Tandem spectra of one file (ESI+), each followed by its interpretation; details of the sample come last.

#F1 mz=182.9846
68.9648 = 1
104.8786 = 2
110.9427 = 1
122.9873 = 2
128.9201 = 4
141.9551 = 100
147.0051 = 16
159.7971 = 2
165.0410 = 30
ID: Reads as inorganic or metal-containing ion. The spectrum may be mixed. Retention 8.2 min. Collision energy 35.

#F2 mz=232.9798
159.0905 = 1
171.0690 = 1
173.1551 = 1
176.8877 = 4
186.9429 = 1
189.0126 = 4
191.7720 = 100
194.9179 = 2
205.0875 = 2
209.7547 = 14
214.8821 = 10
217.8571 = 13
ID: Reads as inorganic or metal-containing ion. Retention 8.3 min. Collision energy 35.

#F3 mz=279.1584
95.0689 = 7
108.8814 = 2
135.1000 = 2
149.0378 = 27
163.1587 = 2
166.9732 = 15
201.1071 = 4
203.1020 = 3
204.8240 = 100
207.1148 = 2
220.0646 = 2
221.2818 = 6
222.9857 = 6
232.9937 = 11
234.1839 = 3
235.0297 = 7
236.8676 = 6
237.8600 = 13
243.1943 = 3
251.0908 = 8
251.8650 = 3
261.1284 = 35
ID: Best ion formula, uncertain: C16H23O4+. A better scan would help confirm this. Much of the strong signal is not assigned to this ion. Retention 8.3 min. Collision energy 35.

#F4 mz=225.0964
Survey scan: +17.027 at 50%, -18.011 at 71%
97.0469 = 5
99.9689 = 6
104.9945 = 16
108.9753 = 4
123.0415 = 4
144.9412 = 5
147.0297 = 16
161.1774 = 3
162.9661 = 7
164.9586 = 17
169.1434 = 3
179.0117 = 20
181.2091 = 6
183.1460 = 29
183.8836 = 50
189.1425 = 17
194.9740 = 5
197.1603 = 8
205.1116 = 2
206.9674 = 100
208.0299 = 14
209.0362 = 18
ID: Best ion formula, uncertain: C8H17O7+. Another ion of the same compound would help confirm this. Much of the strong signal is not assigned to this ion. Retention 8.6 min. Collision energy 35.

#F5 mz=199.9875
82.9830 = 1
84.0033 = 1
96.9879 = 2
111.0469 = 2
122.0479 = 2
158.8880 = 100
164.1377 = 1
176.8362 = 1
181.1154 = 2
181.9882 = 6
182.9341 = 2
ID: Reads as inorganic or metal-containing ion. A better scan would help confirm this. Retention 8.6 min. Collision energy 35.

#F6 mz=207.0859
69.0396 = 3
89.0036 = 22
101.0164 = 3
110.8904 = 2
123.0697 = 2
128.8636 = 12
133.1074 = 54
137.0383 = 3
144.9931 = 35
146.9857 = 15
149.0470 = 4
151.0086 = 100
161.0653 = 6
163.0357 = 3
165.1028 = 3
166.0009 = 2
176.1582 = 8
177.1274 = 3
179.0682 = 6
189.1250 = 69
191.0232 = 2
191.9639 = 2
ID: Ion formula C8H15O6+; adduct and structure open. A better scan would help confirm this. Much of the strong signal is not assigned to this ion. Retention 8.6 min. Collision energy 35.

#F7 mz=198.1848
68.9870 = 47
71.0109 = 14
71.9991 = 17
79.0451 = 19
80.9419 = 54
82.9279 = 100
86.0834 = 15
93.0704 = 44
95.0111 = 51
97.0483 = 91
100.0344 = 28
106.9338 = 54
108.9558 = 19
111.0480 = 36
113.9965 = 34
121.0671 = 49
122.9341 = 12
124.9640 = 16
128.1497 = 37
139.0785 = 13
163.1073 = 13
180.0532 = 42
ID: Best ion formula, uncertain: C12H24NO+. Much of the strong signal is not assigned to this ion. Retention 8.7 min. Collision energy 35.

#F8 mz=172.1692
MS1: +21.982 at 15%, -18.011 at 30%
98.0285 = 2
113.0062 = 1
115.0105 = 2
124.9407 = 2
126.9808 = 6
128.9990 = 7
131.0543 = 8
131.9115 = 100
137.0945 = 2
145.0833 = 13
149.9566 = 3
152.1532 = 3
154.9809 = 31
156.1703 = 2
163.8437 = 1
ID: Best ion formula, uncertain: C10H22NO+. Much of the strong signal is not assigned to this ion. Retention 8.8 min. Collision energy 35.

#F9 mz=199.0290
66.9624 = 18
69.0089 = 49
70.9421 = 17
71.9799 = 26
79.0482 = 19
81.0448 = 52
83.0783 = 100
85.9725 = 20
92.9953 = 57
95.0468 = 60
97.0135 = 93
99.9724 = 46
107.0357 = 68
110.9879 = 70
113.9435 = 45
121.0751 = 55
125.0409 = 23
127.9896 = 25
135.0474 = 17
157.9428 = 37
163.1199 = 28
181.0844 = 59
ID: Unknown. Retention 8.8 min. Collision energy 35.

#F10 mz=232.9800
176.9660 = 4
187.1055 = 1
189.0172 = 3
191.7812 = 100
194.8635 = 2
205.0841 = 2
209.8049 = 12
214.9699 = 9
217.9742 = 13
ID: Reads as inorganic or metal-containing ion. A better scan would help confirm this. The spectrum may be mixed. Retention 8.8 min. Collision energy 35.

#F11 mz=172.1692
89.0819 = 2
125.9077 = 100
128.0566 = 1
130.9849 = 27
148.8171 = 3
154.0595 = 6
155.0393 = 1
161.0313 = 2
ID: Best ion formula, uncertain: C10H22NO+. Much of the strong signal is not assigned to this ion. The spectrum may be mixed. Retention 9.2 min. Collision energy 35.

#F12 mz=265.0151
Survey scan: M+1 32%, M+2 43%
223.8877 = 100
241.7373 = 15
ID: Reads as inorganic or metal-containing ion. A better scan would help confirm this. Retention 9.3 min. Collision energy 35.

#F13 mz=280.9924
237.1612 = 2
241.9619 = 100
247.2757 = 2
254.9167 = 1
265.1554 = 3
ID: Reads as inorganic or metal-containing ion. Retention 9.3 min. Collision energy 35.

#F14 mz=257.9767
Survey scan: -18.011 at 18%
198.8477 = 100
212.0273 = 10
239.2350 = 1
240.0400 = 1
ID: Reads as inorganic or metal-containing ion. Retention 9.3 min. Collision energy 35.

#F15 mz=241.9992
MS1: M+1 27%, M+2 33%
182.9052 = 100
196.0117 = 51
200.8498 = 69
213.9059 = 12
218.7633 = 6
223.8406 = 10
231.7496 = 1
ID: Reads as inorganic or metal-containing ion. Retention 9.3 min. Collision energy 35.

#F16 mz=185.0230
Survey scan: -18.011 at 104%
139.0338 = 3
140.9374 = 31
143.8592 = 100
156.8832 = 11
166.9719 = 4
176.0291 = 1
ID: Reads as inorganic or metal-containing ion. Retention 9.4 min. Collision energy 35.

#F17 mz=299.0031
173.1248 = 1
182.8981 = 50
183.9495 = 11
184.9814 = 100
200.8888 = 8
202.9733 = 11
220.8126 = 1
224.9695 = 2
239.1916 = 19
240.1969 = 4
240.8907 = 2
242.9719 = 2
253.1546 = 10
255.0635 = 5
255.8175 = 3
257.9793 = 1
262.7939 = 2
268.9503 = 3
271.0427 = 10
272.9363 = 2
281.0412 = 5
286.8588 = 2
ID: Reads as inorganic or metal-containing ion. The spectrum may be mixed. Retention 9.6 min. Collision energy 35.

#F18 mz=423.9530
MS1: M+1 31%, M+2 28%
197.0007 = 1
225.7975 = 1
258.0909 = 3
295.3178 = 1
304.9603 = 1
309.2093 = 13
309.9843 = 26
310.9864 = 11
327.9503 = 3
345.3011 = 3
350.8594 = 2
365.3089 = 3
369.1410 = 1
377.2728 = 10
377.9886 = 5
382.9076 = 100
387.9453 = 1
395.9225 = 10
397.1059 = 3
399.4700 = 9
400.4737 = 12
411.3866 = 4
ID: Reads as inorganic or metal-containing ion. A better scan would help confirm this. Retention 9.6 min. Collision energy 35.

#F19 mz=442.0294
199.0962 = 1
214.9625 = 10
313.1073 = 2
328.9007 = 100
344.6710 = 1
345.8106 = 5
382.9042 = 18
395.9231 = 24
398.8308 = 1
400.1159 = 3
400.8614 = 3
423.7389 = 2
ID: Reads as inorganic or metal-containing ion. The spectrum may be mixed. Retention 9.7 min. Collision energy 35.

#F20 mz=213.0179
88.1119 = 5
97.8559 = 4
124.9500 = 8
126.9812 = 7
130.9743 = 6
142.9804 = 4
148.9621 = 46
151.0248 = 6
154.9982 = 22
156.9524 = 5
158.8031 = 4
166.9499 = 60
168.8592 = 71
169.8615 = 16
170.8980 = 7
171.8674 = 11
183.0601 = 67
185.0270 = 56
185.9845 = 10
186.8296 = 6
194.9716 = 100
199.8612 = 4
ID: Reads as inorganic or metal-containing ion. Retention 9.8 min. Collision energy 35.

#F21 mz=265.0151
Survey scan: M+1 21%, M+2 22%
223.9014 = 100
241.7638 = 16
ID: Reads as inorganic or metal-containing ion. Retention 9.8 min. Collision energy 35.

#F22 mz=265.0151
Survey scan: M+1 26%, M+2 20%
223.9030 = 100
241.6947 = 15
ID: Reads as inorganic or metal-containing ion. A better scan would help confirm this. Retention 9.8 min. Collision energy 35.

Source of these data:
Listed for the study as a whole: Petroselinum crispum, blank sample
Instrument: LTQ-FT (Thermo Fisher Scientific)
This injection: tissue: shoot; cultivar: Paramount; treatment: greenhouse grown, 34S labeled; organism: Petroselinum crispum
Project: LC-MS analysis of parsley
